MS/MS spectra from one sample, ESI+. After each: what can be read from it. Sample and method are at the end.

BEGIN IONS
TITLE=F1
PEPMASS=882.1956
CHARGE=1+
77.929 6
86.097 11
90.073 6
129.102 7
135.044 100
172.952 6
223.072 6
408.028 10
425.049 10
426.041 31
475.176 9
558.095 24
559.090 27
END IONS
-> Fragments with one fitting formula: 129.102 C6H13N2O+, 86.097 C5H12N+. Retention 3.4 min.

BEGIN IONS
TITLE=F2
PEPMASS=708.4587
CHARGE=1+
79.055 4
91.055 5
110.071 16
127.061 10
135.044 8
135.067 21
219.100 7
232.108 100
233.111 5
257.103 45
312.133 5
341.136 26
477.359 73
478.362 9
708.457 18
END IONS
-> Fragments with one fitting formula: 135.067 C6H7N4+, 110.071 C5H8N3+. Retention 3.9 min.

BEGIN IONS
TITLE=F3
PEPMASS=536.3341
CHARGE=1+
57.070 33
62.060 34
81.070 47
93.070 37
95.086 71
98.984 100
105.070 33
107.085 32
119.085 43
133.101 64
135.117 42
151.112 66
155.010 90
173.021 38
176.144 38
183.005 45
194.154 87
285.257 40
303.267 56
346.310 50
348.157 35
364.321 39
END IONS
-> [M+H]+ of C26H50NO8P; a weak lead is CCCCCCC=CCCCCCCCCCC(=O)NCCOP(=O)(O)OCC(O)COC(=O)CC or something close to it. Confidence 0.50. Retention 3.9 min.
Peak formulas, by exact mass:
- 57.070: C4H9+
- 62.060: C2H8NO+
- 81.070: C6H9+
- 93.070: C7H9+
- 95.086: C7H11+
- 98.984: H4O4P+
- 105.070: C8H9+
- 107.085: C8H11+
- 119.085: C9H11+
- 133.101: C10H13+
- 135.117: C10H15+
- 151.112: C10H15O+
- 155.010: C3H8O5P+
- 173.021: C3H10O6P+
- 176.144: C12H18N+
- 183.005: C4H8O6P+
- 194.154: C12H20NO+
- 285.257: C21H33+
- 303.267: C21H35O+
- 346.310: C23H40NO+
- 348.157: C15H27NO6P+
- 364.321: C23H42NO2+

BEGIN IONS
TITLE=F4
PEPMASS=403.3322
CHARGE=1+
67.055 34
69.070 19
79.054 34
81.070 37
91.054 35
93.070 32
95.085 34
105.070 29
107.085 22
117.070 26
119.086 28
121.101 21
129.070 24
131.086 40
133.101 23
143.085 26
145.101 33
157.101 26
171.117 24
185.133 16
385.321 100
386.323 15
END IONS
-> Neutral losses: H2O to 385.321. Candidate ion formulas, none certain: C25H43N2O2+, score 0.80. Top candidate: [M+H]+ of C25H42N2O2. If C25H43N2O2+: assigned ions: 385.321 C25H41N2O+, 185.133 C14H17+, 171.117 C13H15+, 157.101 C12H13+, 145.101 C11H13+, 143.085 C11H11+, 133.101 C10H13+, 131.086 C10H11+, 129.070 C10H9+, 121.101 C9H13+, 119.086 C9H11+, 117.070 C9H9+, 107.085 C8H11+, 105.070 C8H9+, 95.085 C7H11+, 93.070 C7H9+, 91.054 C7H7+, 81.070 C6H9+, 79.054 C6H7+, 69.070 C5H9+, 67.055 C5H7+. Retention 3.2 min.

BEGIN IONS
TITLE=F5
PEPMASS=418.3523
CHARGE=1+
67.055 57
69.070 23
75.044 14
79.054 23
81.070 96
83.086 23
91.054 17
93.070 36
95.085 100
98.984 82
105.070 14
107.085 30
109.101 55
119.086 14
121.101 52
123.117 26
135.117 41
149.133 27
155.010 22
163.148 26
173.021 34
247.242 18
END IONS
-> Fragments with one fitting formula: 163.148 C12H19+, 149.133 C11H17+, 135.117 C10H15+, 123.117 C9H15+, 121.101 C9H13+, 119.086 C9H11+, 109.101 C8H13+, 107.085 C8H11+, 105.070 C8H9+, 95.085 C7H11+, 93.070 C7H9+, 91.054 C7H7+, 83.086 C6H11+, 81.070 C6H9+, 79.054 C6H7+, 75.044 C3H7O2+, 69.070 C5H9+, 67.055 C5H7+. Retention 3.7 min.

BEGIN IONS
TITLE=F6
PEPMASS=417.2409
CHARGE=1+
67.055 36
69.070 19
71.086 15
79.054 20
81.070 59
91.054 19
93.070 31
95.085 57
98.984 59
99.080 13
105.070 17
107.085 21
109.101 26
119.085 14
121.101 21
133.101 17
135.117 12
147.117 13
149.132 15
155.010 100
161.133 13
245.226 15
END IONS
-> Ion formula probably C21H38O6P+. Confidence 0.64. Retention 3.5 min.
Candidates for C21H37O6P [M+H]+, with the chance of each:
- CPA(18:2(9Z,12Z)/0:0), CCCCCC=CCC=CCCCCCCCC(=O)OCC1COP(=O)(O)O1 (0.25)
- other (0.75)
Peak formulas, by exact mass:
- 67.055: C5H7+
- 69.070: C5H9+
- 71.086: C5H11+
- 79.054: C6H7+
- 81.070: C6H9+
- 91.054: C7H7+
- 93.070: C7H9+
- 95.085: C7H11+
- 98.984: H4O4P+
- 99.080: C6H11O+
- 105.070: C8H9+
- 107.085: C8H11+
- 109.101: C8H13+
- 119.085: C9H11+
- 121.101: C9H13+
- 133.101: C10H13+
- 135.117: C10H15+
- 147.117: C11H15+
- 149.132: C11H17+
- 155.010: C3H8O5P+
- 161.133: C12H17+
- 245.226: C18H29+

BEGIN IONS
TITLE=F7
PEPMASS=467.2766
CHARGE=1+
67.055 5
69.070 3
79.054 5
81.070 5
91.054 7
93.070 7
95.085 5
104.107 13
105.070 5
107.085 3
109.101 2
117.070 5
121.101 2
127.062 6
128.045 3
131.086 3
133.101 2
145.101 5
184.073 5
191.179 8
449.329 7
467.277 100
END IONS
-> Fragments with one fitting formula: 145.101 C11H13+, 133.101 C10H13+, 131.086 C10H11+, 121.101 C9H13+, 117.070 C9H9+, 109.101 C8H13+, 107.085 C8H11+, 105.070 C8H9+, 104.107 C5H14NO+, 95.085 C7H11+, 93.070 C7H9+, 91.054 C7H7+, 81.070 C6H9+, 79.054 C6H7+, 69.070 C5H9+, 67.055 C5H7+. Retention 3.7 min.

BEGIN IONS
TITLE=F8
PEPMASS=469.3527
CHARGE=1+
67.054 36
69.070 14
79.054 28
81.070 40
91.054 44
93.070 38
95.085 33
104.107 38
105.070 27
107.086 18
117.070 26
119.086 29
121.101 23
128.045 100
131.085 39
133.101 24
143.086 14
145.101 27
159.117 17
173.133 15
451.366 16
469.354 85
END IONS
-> Fragments with one fitting formula: 173.133 C13H17+, 159.117 C12H15+, 145.101 C11H13+, 143.086 C11H11+, 133.101 C10H13+, 131.085 C10H11+, 121.101 C9H13+, 119.086 C9H11+, 117.070 C9H9+, 107.086 C8H11+, 105.070 C8H9+, 104.107 C5H14NO+, 95.085 C7H11+, 93.070 C7H9+, 91.054 C7H7+, 81.070 C6H9+, 79.054 C6H7+, 69.070 C5H9+, 67.054 C5H7+. Candidate ion formulas, none certain: C28H45N4O2+, score 0.20. Retention 3.9 min.

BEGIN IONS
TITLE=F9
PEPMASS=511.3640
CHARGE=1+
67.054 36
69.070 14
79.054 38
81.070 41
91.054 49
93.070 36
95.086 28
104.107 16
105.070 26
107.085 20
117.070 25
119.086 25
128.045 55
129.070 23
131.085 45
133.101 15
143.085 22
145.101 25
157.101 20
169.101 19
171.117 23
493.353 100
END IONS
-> Neutral losses: H2O to 493.353. Fragments with one fitting formula: 171.117 C13H15+, 169.101 C13H13+, 157.101 C12H13+, 145.101 C11H13+, 143.085 C11H11+, 133.101 C10H13+, 131.085 C10H11+, 129.070 C10H9+, 119.086 C9H11+, 117.070 C9H9+, 107.085 C8H11+, 105.070 C8H9+, 104.107 C5H14NO+, 95.086 C7H11+, 93.070 C7H9+, 91.054 C7H7+, 81.070 C6H9+, 79.054 C6H7+, 69.070 C5H9+, 67.054 C5H7+. Candidate ion formulas, none certain: C30H47N4O3+, score 0.12. Retention 3.4 min.

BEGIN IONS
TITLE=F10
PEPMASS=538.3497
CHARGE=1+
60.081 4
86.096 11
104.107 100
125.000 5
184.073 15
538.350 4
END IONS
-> Likely the lipid LPC 18:1;O (C26H52NO8P, [M+H]+). Confidence 0.89. Retention 3.2 min.
Peak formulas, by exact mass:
- 60.081: C3H10N+
- 86.096: C5H12N+
- 104.107: C5H14NO+
- 125.000: C2H6O4P+
- 184.073: C5H15NO4P+
- 538.350: C26H53NO8P+ precursor

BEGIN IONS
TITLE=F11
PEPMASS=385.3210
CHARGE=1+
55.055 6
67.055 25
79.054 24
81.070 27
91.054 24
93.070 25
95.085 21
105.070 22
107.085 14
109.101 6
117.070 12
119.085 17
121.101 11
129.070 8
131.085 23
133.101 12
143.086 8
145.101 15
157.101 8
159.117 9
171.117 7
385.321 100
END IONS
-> Candidate ion formulas, none certain: C25H41N2O+, score 0.58. Top candidate: [M+H]+ of C25H40N2O. If C25H41N2O+: assigned ions: 171.117 C13H15+, 159.117 C12H15+, 157.101 C12H13+, 145.101 C11H13+, 143.086 C11H11+, 133.101 C10H13+, 131.085 C10H11+, 129.070 C10H9+, 121.101 C9H13+, 119.085 C9H11+, 117.070 C9H9+, 109.101 C8H13+, 107.085 C8H11+, 105.070 C8H9+, 95.085 C7H11+, 93.070 C7H9+, 91.054 C7H7+, 81.070 C6H9+, 79.054 C6H7+, 67.055 C5H7+, 55.055 C4H7+. Retention 3.7 min.

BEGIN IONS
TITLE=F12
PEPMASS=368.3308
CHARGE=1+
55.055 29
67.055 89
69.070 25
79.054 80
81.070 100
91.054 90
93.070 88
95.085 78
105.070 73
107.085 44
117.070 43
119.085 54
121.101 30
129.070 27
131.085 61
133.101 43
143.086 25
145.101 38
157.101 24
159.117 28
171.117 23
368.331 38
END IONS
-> Ion formula probably C26H42N+. Confidence 0.68. Retention 3.2 min.
Peak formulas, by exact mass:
- 55.055: C4H7+
- 67.055: C5H7+
- 69.070: C5H9+
- 79.054: C6H7+
- 81.070: C6H9+
- 91.054: C7H7+
- 93.070: C7H9+
- 95.085: C7H11+
- 105.070: C8H9+
- 107.085: C8H11+
- 117.070: C9H9+
- 119.085: C9H11+
- 121.101: C9H13+
- 129.070: C10H9+
- 131.085: C10H11+
- 133.101: C10H13+
- 143.086: C11H11+
- 145.101: C11H13+
- 157.101: C12H13+
- 159.117: C12H15+
- 171.117: C13H15+
- 368.331: C26H42N+ precursor

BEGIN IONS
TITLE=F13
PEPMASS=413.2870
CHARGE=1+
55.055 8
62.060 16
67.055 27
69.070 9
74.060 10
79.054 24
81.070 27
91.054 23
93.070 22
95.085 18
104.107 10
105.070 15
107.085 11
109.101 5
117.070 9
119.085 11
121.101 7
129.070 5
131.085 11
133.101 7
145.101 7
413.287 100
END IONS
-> Ion formula probably C23H41O6+. Retention 3.2 min.
Peak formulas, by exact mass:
- 55.055: C4H7+
- 67.055: C5H7+
- 69.070: C5H9+
- 79.054: C6H7+
- 81.070: C6H9+
- 91.054: C7H7+
- 93.070: C7H9+
- 95.085: C7H11+
- 105.070: C8H9+
- 107.085: C8H11+
- 109.101: C8H13+
- 117.070: C9H9+
- 119.085: C9H11+
- 121.101: C9H13+
- 129.070: C10H9+
- 131.085: C10H11+
- 133.101: C10H13+
- 145.101: C11H13+
- 413.287: C23H41O6+ precursor

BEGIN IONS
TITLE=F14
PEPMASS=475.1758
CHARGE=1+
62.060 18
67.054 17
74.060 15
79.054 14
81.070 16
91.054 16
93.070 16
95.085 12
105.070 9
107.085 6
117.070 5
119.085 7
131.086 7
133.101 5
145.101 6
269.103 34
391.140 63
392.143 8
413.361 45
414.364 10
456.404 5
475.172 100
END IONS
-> Fragments with one fitting formula: 145.101 C11H13+, 133.101 C10H13+, 131.086 C10H11+, 119.085 C9H11+, 117.070 C9H9+, 107.085 C8H11+, 105.070 C8H9+, 95.085 C7H11+, 93.070 C7H9+, 91.054 C7H7+, 81.070 C6H9+, 79.054 C6H7+, 74.060 C3H8NO+, 67.054 C5H7+, 62.060 C2H8NO+. Retention 3.2 min.

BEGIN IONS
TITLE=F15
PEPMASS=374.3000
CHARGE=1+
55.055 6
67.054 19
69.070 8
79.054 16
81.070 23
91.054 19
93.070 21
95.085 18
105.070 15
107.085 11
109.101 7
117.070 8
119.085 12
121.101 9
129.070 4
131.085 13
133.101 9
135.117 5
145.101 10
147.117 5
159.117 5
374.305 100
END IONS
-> Fragments with one fitting formula: 159.117 C12H15+, 147.117 C11H15+, 145.101 C11H13+, 135.117 C10H15+, 133.101 C10H13+, 131.085 C10H11+, 129.070 C10H9+, 121.101 C9H13+, 119.085 C9H11+, 117.070 C9H9+, 109.101 C8H13+, 107.085 C8H11+, 105.070 C8H9+, 95.085 C7H11+, 93.070 C7H9+, 91.054 C7H7+, 81.070 C6H9+, 79.054 C6H7+, 69.070 C5H9+, 67.054 C5H7+, 55.055 C4H7+. Candidate ion formulas, none certain: C19H40N3O4+, score 0.14. Retention 3.8 min.

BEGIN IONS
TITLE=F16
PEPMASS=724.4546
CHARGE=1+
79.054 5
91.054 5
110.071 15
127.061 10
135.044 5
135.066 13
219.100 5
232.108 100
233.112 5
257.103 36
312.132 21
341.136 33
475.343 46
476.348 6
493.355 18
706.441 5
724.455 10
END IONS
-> Fragments with one fitting formula: 110.071 C5H8N3+, 91.054 C7H7+. Retention 3.4 min.

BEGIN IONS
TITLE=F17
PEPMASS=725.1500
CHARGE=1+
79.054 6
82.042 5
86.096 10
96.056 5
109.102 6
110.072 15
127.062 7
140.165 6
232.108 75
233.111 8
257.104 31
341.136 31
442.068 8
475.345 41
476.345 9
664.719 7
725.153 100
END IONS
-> Fragments with one fitting formula: 109.102 C8H13+, 96.056 C4H6N3+, 86.096 C5H12N+, 79.054 C6H7+. Retention 3.3 min.

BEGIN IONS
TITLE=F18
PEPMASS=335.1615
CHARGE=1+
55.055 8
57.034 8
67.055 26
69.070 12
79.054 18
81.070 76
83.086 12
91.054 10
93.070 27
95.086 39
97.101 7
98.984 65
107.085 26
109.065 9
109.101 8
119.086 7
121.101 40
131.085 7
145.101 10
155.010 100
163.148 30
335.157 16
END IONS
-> Ion formula probably C17H28KO4+. Another ion of the same compound would help confirm this. Confidence 0.59. Retention 3.5 min.
Peak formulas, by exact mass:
- 55.055: C4H7+
- 57.034: C3H5O+
- 67.055: C5H7+
- 69.070: C5H9+
- 79.054: C6H7+
- 81.070: C6H9+
- 83.086: C6H11+
- 91.054: C7H7+
- 93.070: C7H9+
- 95.086: C7H11+
- 97.101: C7H13+
- 98.984: C2H4KO2+
- 107.085: C8H11+
- 109.065: C7H9O+
- 109.101: C8H13+
- 119.086: C9H11+
- 121.101: C9H13+
- 131.085: C10H11+
- 145.101: C11H13+
- 155.010: C5H8KO3+
- 163.148: C12H19+

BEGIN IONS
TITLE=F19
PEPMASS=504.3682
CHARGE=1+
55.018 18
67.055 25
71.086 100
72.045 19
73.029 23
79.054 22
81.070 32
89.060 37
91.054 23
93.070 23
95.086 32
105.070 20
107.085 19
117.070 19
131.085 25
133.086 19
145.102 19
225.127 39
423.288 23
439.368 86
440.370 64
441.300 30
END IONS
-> Ion formula probably C30H50NO5+. Confidence 0.83. Retention 3.7 min.
Peak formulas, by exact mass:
- 55.018: C3H3O+
- 67.055: C5H7+
- 71.086: C5H11+
- 72.045: C3H6NO+
- 73.029: C3H5O2+
- 79.054: C6H7+
- 81.070: C6H9+
- 91.054: C7H7+
- 93.070: C7H9+
- 95.086: C7H11+
- 105.070: C8H9+
- 107.085: C8H11+
- 117.070: C9H9+
- 131.085: C10H11+
- 145.102: C11H13+
- 225.127: C16H17O+
- 423.288: C28H39O3+
- 441.300: C28H41O4+

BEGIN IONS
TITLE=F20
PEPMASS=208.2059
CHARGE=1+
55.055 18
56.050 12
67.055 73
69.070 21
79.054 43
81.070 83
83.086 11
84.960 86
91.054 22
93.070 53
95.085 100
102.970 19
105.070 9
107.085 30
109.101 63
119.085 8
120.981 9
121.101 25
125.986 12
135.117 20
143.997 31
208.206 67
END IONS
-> Likely formula C14H25N ([M+H]+, ion C14H26N+). Confidence 0.71. Retention 3.2 min.
Peak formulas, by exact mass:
- 55.055: C4H7+
- 56.050: C3H6N+
- 67.055: C5H7+
- 69.070: C5H9+
- 79.054: C6H7+
- 81.070: C6H9+
- 83.086: C6H11+
- 91.054: C7H7+
- 93.070: C7H9+
- 95.085: C7H11+
- 105.070: C8H9+
- 107.085: C8H11+
- 109.101: C8H13+
- 121.101: C9H13+
- 135.117: C10H15+
- 208.206: C14H26N+ precursor

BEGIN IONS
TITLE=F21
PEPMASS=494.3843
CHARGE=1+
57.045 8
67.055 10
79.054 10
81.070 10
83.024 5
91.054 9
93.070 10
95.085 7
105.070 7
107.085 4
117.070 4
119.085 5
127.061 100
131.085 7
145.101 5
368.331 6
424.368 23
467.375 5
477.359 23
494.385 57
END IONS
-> Ion formula probably C30H48N5O+. Confidence 0.66. Retention 3.5 min.
Peak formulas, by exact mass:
- 57.045: C2H5N2+
- 67.055: C5H7+
- 79.054: C6H7+
- 81.070: C6H9+
- 83.024: C3H3N2O+
- 91.054: C7H7+
- 93.070: C7H9+
- 95.085: C7H11+
- 105.070: C8H9+
- 107.085: C8H11+
- 117.070: C9H9+
- 119.085: C9H11+
- 127.061: C4H7N4O+
- 131.085: C10H11+
- 145.101: C11H13+
- 368.331: C26H42N+
- 424.368: C28H46N3+
- 467.375: C29H47N4O+
- 477.359: C30H45N4O+
- 494.385: C30H48N5O+ precursor

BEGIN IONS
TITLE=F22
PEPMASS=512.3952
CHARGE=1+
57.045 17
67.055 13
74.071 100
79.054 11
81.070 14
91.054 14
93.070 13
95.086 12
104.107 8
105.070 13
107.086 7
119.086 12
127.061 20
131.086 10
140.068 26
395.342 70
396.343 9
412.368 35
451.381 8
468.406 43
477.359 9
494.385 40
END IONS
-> Neutral losses: H2O to 494.385, CO2 to 468.406. Fragments with one fitting formula: 131.086 C10H11+, 119.086 C9H11+, 107.086 C8H11+, 105.070 C8H9+, 104.107 C5H14NO+, 95.086 C7H11+, 93.070 C7H9+, 91.054 C7H7+, 81.070 C6H9+, 79.054 C6H7+, 74.071 C2H8N3+, 67.055 C5H7+, 57.045 C2H5N2+. Candidate ion formulas, none certain: C30H50N5O2+, score 0.09. Retention 3.7 min.

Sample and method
Source given for the study: environmental samples
Acquired on: Q Exactive
Study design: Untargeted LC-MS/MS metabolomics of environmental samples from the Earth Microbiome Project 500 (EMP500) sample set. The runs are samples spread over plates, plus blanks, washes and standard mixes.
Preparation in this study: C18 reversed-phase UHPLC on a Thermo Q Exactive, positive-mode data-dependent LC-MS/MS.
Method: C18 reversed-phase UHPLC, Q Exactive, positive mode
Title: EMP 500 Metabolomics
